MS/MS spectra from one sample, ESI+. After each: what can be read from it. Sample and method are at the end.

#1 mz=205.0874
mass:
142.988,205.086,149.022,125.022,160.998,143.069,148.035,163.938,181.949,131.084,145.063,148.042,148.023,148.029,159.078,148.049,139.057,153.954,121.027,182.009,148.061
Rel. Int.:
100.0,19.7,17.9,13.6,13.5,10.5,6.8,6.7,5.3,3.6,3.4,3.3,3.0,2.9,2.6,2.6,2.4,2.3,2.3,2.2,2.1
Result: Small ions: 143.069 C7H11O3+. Formula: undetermined. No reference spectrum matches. RT 70 s.

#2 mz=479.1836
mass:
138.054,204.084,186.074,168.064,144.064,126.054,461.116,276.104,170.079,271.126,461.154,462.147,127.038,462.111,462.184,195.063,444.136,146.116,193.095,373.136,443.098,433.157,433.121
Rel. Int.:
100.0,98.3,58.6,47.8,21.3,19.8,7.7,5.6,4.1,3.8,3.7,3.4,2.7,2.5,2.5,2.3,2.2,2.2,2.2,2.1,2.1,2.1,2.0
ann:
C7H8NO2+,C8H14NO5+,C8H12NO4+,C8H10NO3+,C6H10NO3+,C6H8NO2+,-,C11H18NO7+,C8H12NO3+,-,-,-,-,-,-,-,-,-,-,-,-,-,-
Result: Likely (NAG)(NAM)-None, CC(=O)NC1C(OC2C(CO)OC(O)C(NC(C)=O)C2OC(C)C(=O)O)OC(CO)C(O)C1O or a close isomer (C19H32N2O13, [M+H-H2O]+). Likely class: Organooxygen compounds. (p = 0.80). RT 92 s.
Structure candidates, most likely first: (NAG)(NAM)-None, CC(=O)NC1C(OC2C(CO)OC(O)C(NC(C)=O)C2OC(C)C(=O)O)OC(CO)C(O)C1O as [M+H-H2O]+ 39%; (NAG)(anNAM)-None, CC(=O)NC1C(OC2C3COC(O3)C(NC(C)=O)C2OC(C)C(=O)O)OC(CO)C(O)C1O as [M+H]+ 7%; beta-MurNAc-(1->4)-GlcpNAc, CC(=O)NC1C(O)OC(CO)C(OC2OC(CO)C(O)C(OC(C)C(=O)O)C2NC(C)=O)C1O as [M+H-H2O]+ 7%; CC(=O)NC1C(OC(=O)C(C)OC2C(O)C(CO)OC(O)C2NC(C)=O)OC(CO)C(O)C1O as [M+H-H2O]+ 3%; none of these 44%

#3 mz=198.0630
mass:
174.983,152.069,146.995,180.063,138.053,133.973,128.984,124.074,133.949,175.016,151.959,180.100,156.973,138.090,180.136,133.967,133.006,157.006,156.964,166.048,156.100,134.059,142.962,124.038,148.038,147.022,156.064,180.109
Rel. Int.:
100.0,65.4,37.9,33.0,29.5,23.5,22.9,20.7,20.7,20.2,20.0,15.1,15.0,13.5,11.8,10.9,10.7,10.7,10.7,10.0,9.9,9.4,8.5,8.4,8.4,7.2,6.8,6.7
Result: Small ions: 156.064 C7H10NO3+, 152.069 C8H10NO2+, 138.053 C7H8NO2+, 124.074 C7H10NO+, 124.038 C6H6NO2+. Formula: undetermined. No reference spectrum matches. RT 64 s.

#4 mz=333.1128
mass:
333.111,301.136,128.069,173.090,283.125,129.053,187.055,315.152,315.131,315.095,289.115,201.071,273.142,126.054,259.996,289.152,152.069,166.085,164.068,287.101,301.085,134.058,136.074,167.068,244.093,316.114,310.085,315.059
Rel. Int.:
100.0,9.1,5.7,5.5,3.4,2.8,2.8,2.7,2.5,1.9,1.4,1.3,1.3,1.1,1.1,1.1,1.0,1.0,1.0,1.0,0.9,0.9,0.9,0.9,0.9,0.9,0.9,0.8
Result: Neutral losses: CH4O to 301.085, C5H8O4 to 201.071, C6H10O4 to 187.055. Small ions: 129.053 C6H9O3+, 128.069 C6H10NO2+, 126.054 C6H8NO2+. Formula: undetermined. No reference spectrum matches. RT 88 s.

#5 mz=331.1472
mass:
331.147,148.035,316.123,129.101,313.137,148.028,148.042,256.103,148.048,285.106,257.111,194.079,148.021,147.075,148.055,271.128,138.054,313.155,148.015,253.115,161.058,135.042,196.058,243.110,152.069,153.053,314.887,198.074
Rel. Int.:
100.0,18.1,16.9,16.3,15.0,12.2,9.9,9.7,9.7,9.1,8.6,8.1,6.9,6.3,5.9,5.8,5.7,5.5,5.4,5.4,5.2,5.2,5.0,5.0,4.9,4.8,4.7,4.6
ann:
C14H23N2O7+ (precursor),-,C13H20N2O7+•,C6H13N2O+,C14H21N2O6+,-,-,C11H16N2O5+•,-,C12H17N2O6+,C11H17N2O5+,C10H12NO3+,-,C5H11N2O3+,-,-,C7H8NO2+,-,-,C12H17N2O4+,C10H9O2+,C8H7O2+,C9H10NO4+,-,C8H10NO2+,C8H9O3+,-,C9H12NO4+
Result: Ion C14H23N2O7+, likely [M+H]+ of C14H22N2O7; structure open. Likely class: Carboxylic acids and derivatives. This scan alone may not settle the call. (p = 0.91). RT 79 s.

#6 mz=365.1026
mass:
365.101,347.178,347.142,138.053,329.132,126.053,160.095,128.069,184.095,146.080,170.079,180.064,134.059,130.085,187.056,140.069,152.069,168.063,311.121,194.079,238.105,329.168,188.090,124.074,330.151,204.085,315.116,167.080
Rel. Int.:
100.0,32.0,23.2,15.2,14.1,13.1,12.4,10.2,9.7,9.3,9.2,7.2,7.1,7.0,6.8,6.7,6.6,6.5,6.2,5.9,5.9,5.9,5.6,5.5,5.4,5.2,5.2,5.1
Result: Small ions: 160.095 C7H14NO3+, 152.069 C8H10NO2+, 146.080 C6H12NO3+, 140.069 C7H10NO2+, 138.053 C7H8NO2+, 130.085 C6H12NO2+, 128.069 C6H10NO2+, 126.053 C6H8NO2+, 124.074 C7H10NO+. Formula: undetermined. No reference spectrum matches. RT 53 s.

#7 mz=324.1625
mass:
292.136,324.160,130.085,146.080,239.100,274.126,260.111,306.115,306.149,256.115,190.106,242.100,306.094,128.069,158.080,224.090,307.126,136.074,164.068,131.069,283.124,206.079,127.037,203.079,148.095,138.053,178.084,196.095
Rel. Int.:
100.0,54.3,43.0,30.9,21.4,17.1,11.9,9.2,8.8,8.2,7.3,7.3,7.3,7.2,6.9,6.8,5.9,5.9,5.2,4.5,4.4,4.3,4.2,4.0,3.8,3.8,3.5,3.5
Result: Neutral losses: CH4O to 292.136. Formula candidates: C13H26NO8+ 0.89. Top candidate: [M+H]+ of C13H25NO8. Assuming C13H26NO8+: fragments: 292.136 C12H22NO7+, 274.126 C12H20NO6+, 260.111 C11H18NO6+, 256.115 C12H18NO5+, 242.100 C11H16NO5+, 224.090 C11H14NO4+, 206.079 C11H12NO3+, 190.106 C8H16NO4+, 164.068 C9H10NO2+, 158.080 C7H12NO3+, 146.080 C6H12NO3+, 136.074 C8H10NO+, 131.069 C6H11O3+, 130.085 C6H12NO2+, 128.069 C6H10NO2+, 127.037 C6H7O3+. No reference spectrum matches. RT 87 s.

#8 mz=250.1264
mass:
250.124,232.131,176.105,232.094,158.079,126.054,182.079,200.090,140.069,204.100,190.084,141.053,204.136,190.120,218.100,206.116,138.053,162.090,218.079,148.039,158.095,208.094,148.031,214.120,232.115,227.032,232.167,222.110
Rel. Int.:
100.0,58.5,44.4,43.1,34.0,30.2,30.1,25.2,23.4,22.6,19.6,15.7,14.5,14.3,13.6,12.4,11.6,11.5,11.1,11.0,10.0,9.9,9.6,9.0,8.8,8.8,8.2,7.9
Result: Ion C10H20NO6+, likely [M+H]+ of C10H19NO6; structure open. RT 98 s.

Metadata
Listed for the study as a whole: Synechococcus, environmental samples
MS platform: Orbitrap Fusion
Preparation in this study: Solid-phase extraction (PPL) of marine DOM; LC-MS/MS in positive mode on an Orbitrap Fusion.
Method: positive mode MS2, Orbitrap Fusion
Material: algal extract diluted in marine DOM
Dataset: DOM Interlab-LCMS 2021 - lab20
Repository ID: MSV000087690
